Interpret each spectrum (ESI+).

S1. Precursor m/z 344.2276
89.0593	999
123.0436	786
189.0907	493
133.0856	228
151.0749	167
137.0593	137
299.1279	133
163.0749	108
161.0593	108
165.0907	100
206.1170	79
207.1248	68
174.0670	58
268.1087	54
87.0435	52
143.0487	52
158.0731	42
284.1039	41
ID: Tentative composition C14H34NO8+. This ion alone may not settle the call. RT 210 s.
Fragment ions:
  189.0907 C12H13O2+
  165.0907 C10H13O2+
  163.0749 C10H11O2+
  161.0593 C10H9O2+
  151.0749 C9H11O2+
  143.0487 C10H7O+
  137.0593 C8H9O2+
  133.0856 C6H13O3+
  123.0436 C7H7O2+
  89.0593 C4H9O2+
  87.0435 C4H7O2+

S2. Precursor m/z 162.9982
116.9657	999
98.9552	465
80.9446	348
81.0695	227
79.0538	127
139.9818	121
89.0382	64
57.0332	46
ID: Likely inorganic or metal-containing ion. This scan alone may not settle the call. RT 204 s.

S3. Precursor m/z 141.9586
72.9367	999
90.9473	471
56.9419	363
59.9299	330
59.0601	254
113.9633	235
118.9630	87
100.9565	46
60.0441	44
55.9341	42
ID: Likely inorganic or metal-containing ion. RT 212 s.

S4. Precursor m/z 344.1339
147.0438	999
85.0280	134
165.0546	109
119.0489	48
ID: [M+NH4]+ of C15H18O8; a weak lead is Coumaroyl Hexoside, O=C(C=Cc1ccc(O)cc1)OC1OC(CO)C(O)C(O)C1O or something close to it. Class: Cinnamic acids and derivatives. RT 204 s.
Candidates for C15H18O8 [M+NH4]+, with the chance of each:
  0.55 Coumaroyl Hexoside, O=C(C=Cc1ccc(O)cc1)OC1OC(CO)C(O)C(O)C1O
  0.05 O=C(C=Cc1ccccc1O)OC1OC(CO)C(O)C(O)C1O
  0.04 O=C(C=Cc1ccc(O)cc1)OCC1OC(O)C(O)C(O)C1O
  0.04 O=C(O)C=Cc1ccc(OC2OC(CO)C(O)C(O)C2O)cc1
  0.32 not listed
Fragment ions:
  165.0546 C9H9O3+
  147.0438 C9H7O2+
  119.0489 C8H7O+
  85.0280 C4H5O2+

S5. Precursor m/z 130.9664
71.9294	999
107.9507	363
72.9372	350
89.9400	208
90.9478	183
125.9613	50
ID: Likely inorganic or metal-containing ion. RT 207 s.

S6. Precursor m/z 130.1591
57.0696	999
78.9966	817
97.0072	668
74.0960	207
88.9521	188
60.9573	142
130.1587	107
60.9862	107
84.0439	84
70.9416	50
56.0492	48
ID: Tentative composition C8H20N+. Much of the strong signal is not assigned to this ion. RT 208 s.

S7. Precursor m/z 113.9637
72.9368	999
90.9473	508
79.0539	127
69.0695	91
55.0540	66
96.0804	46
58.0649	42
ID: Reads as iron adduct ion (FeC2H4NO+). RT 207 s.

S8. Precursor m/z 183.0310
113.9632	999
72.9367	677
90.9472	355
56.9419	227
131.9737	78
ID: Likely inorganic or metal-containing ion. RT 205 s.

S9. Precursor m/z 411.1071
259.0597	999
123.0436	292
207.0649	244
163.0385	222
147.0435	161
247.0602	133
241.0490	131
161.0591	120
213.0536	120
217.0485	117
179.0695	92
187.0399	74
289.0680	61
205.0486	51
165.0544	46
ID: Likely formula C22H18O8 ([M+H]+, ion C22H19O8+). RT 210 s.
Fragment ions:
  259.0597 C14H11O5+
  247.0602 C13H11O5+
  241.0490 C14H9O4+
  217.0485 C12H9O4+
  213.0536 C13H9O3+
  207.0649 C11H11O4+
  205.0486 C11H9O4+
  179.0695 C10H11O3+
  165.0544 C9H9O3+
  163.0385 C9H7O3+
  161.0591 C10H9O2+
  147.0435 C9H7O2+
  123.0436 C7H7O2+

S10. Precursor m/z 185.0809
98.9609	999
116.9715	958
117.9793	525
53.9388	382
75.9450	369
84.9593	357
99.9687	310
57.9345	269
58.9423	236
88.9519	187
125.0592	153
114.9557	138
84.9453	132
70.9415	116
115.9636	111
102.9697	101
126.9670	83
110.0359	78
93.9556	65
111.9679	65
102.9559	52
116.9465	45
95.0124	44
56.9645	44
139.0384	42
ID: Tentative composition C9H13O4+. This spectrum alone may not be enough to confirm it. Much of the strong signal is not assigned to this ion. RT 214 s.

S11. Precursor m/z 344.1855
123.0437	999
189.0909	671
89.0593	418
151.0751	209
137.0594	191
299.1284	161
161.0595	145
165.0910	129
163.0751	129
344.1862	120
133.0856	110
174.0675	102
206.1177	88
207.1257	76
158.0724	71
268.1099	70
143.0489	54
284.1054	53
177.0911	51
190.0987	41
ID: Likely formula C20H26NO4 ([M]+, ion C20H26NO4+). Class: Isoquinolines and derivatives. RT 209 s.
Candidates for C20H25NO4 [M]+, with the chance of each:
  0.11 COc1cc2c(cc1OC)C(Cc1ccc([O-])c(O)c1)[N+](C)(C)CC2 (in silico)
  0.89 not listed
Fragment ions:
  344.1862 C20H26NO4+ (precursor)
  206.1177 C12H16NO2+
  189.0909 C12H13O2+
  177.0911 C11H13O2+
  174.0675 C11H10O2+•
  165.0910 C10H13O2+
  163.0751 C10H11O2+
  161.0595 C10H9O2+
  151.0751 C9H11O2+
  143.0489 C10H7O+
  137.0594 C8H9O2+
  123.0437 C7H7O2+

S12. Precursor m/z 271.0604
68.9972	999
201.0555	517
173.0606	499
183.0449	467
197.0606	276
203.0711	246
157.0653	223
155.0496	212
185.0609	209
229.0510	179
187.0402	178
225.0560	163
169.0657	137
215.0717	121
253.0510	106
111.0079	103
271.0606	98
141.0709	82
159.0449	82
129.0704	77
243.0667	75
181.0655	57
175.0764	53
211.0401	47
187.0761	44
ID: Composition C15H11O5+; not identified further. This ion alone may not settle the call. RT 210 s.

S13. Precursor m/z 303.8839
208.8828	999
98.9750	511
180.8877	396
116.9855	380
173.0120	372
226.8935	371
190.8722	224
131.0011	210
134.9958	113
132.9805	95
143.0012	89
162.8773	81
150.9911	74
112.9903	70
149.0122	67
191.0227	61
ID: Likely inorganic or metal-containing ion. This scan alone may not settle the call. RT 206 s.

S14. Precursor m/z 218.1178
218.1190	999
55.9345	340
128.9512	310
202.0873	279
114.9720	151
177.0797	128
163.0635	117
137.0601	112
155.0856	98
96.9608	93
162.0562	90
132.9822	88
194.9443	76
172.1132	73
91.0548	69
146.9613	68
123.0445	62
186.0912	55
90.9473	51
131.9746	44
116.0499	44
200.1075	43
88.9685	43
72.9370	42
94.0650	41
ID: Mass differences fit H2O to 200.1075, CH4O to 186.0912. Fragments with one fitting formula: 155.0856 C12H11+, 94.0650 C6H8N+. Formula: undetermined. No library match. RT 205 s.

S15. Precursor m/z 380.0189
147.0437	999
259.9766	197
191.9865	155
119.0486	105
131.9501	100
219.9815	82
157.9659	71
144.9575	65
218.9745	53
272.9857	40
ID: Likely inorganic or metal-containing ion. RT 204 s.

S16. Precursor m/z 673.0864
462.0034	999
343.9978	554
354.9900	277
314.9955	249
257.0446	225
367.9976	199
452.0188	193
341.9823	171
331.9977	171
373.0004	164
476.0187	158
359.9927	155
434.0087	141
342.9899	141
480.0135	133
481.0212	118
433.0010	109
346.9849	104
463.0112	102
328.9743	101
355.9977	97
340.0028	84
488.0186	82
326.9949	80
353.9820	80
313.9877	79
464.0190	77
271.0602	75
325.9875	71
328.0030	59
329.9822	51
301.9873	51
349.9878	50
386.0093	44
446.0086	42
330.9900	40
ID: Formula candidates: C19H30O24P+ (score 0.14, explains 100%); C30H25O16S+ (score 0.09, explains 100%); C24H26NaO21+ (score 0.09, explains 100%). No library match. RT 211 s.

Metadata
Organism or sample type: Piper arboreum
Sample: method: Orbitrap ID-X, LC-MS/MS
Title: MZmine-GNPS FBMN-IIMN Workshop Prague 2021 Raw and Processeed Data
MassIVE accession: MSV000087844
